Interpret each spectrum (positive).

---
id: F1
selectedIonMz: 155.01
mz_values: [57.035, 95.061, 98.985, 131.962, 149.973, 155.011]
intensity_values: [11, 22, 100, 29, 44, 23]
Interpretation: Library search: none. Formula: undetermined. By mass alone: 57.035 C3H5O+. RT 623 s.

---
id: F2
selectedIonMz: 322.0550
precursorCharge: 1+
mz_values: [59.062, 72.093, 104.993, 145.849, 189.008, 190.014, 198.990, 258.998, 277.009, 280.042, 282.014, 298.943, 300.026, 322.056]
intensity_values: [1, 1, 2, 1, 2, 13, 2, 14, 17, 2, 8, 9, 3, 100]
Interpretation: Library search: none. Formula: undetermined. By mass alone: 59.062 C2H7N2+. RT 524 s.

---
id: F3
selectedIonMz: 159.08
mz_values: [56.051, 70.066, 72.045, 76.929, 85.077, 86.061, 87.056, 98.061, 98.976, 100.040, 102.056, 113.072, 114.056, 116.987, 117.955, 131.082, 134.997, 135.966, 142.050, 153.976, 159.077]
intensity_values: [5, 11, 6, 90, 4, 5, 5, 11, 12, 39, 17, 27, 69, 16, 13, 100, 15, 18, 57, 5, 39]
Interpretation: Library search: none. Formula: undetermined. RT 625 s.

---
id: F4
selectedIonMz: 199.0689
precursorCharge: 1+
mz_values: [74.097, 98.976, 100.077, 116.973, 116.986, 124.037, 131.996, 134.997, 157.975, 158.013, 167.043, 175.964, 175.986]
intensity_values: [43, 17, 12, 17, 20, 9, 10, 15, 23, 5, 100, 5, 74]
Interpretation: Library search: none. Formula: undetermined. By mass alone: 100.077 C5H10NO+, 74.097 C4H12N+. RT 574 s.

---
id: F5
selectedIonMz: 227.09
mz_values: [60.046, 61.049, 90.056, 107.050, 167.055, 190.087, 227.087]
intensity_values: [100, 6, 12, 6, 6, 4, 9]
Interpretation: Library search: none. Formula: undetermined. By mass alone: 90.056 C3H8NO2+, 60.046 C2H6NO+. RT 493 s.

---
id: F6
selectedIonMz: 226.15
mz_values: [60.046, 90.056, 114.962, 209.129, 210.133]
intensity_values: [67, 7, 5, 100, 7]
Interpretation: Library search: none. Formula: undetermined. RT 518 s.

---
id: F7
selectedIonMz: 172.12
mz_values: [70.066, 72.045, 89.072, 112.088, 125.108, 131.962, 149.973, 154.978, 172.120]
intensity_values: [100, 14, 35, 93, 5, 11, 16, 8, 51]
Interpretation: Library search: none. Formula: undetermined. By mass alone: 89.072 C3H9N2O+. RT 501 s.

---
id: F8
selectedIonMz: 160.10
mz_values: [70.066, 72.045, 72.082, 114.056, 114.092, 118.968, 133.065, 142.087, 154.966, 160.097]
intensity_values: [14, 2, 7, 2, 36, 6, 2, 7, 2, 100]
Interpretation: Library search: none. Formula: undetermined. RT 487 s.

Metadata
Organism: Avena barbata
Instrument: Q Exactive
Preparation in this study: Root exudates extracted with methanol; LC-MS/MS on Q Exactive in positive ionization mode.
Run details: material: root exudate; setting: hydroponic culture; time: 6 weeks; method: positive mode, MS/MS, Q Exactive; extract: methanol
Dataset: Avena barbata exudates at different growth stages
